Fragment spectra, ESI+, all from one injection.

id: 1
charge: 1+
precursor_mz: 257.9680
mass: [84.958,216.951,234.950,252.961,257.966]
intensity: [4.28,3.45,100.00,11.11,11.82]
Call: Reads as inorganic or metal-containing ion. A better scan would help confirm this. Retention time: 14 s.

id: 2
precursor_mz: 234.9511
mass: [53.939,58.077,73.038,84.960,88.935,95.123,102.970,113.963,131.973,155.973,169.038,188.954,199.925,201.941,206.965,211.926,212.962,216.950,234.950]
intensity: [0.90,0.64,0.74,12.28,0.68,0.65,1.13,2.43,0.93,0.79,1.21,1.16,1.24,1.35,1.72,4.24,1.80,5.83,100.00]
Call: Reads as inorganic or metal-containing ion. Retention time: 14 s.

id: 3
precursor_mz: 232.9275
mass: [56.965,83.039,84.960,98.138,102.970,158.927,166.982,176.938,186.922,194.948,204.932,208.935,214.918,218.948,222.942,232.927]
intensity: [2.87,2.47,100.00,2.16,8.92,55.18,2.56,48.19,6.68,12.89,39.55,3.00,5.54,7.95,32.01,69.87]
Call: Reads as inorganic or metal-containing ion. Retention time: 14 s.

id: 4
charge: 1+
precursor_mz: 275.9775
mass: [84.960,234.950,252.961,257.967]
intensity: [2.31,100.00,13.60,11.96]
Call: Reads as inorganic or metal-containing ion. Retention time: 14 s.

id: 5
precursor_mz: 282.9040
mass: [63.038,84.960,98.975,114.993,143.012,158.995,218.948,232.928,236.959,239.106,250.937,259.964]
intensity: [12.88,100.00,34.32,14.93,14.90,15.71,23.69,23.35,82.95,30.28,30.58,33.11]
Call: Reads as inorganic or metal-containing ion. Retention time: 15 s.

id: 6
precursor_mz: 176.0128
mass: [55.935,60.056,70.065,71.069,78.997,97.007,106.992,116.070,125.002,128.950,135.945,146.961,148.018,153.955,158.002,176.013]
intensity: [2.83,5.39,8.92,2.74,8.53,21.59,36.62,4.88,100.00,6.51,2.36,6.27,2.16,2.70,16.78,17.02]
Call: Reads as calcium adduct ion (CaC6H6N3O+). A better scan would help confirm this. Retention time: 15 s.

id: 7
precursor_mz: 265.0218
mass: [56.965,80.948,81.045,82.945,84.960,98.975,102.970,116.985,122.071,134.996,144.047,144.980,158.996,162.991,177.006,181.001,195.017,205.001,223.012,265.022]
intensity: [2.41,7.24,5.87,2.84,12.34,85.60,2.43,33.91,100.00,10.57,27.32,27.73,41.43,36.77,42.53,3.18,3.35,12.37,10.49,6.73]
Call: Reads as calcium adduct ion (CaC7H13O8+). A better scan would help confirm this. Retention time: 18 s.

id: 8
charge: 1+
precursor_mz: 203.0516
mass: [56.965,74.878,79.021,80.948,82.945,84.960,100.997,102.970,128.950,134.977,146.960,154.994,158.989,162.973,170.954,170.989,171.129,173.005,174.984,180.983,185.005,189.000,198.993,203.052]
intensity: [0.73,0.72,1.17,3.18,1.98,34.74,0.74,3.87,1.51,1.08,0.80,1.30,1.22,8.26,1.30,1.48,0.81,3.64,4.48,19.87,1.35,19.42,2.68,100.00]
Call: Reads as calcium adduct ion (CaC6H15N2OS+). Retention time: 18 s.

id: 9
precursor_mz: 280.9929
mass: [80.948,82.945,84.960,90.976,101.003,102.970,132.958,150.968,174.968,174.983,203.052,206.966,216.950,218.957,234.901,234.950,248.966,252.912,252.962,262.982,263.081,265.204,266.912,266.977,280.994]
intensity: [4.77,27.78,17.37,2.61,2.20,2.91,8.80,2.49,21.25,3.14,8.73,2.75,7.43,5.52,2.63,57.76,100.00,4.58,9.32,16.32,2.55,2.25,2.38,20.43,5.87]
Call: Reads as inorganic or metal-containing ion. Retention time: 20 s.

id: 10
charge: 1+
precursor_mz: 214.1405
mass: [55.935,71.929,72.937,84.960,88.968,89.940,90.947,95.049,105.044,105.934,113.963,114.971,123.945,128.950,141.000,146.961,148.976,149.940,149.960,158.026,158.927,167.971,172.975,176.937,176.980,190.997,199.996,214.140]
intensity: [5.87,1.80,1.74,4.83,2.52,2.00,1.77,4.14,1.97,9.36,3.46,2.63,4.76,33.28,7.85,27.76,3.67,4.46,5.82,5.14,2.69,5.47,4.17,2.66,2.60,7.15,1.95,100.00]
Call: Ion formula C9H21NNaO3+; adduct and structure open. Another ion of the same compound would help confirm this. Retention time: 23 s.

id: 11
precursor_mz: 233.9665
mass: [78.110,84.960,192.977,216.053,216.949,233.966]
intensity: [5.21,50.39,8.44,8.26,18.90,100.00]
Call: Reads as metal adduct ion. Retention time: 28 s.

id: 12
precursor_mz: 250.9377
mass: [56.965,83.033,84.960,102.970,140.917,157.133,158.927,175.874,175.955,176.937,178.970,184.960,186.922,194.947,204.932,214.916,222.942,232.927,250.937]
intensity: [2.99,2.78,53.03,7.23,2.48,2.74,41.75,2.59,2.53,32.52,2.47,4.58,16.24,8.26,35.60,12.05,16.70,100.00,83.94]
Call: Reads as inorganic or metal-containing ion. Retention time: 34 s.

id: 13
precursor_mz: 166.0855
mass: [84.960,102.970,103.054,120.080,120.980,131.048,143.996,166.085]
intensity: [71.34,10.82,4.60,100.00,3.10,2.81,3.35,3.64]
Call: Likely Phenylalanine, NC(Cc1ccccc1)C(=O)O (C9H11NO2, [M+H]+). Retention time: 35 s.
Candidates for C9H11NO2 [M+H]+, with the chance of each: Phenylalanine, NC(Cc1ccccc1)C(=O)O (0.83) | not listed (0.17)
Fragment ions: 103.054: C8H7+ (CH5NO2 lost) | 120.080: C8H10N+ phenylalanine immonium | 166.085: C9H12NO2+ (precursor)

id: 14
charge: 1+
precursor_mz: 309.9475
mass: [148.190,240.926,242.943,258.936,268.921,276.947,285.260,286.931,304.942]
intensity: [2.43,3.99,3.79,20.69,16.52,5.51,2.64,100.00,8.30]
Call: Reads as inorganic or metal-containing ion. Retention time: 36 s.

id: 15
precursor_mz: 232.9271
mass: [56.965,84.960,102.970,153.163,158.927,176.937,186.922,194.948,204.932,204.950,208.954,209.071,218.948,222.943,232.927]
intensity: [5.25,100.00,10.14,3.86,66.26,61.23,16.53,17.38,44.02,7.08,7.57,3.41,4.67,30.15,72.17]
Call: Reads as inorganic or metal-containing ion. Retention time: 36 s.

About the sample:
Species: Homo sapiens
Run details: treatment: parthenolide; method: positive mode LC-MS, Q Exactive; material: cancer cell extract
Dataset: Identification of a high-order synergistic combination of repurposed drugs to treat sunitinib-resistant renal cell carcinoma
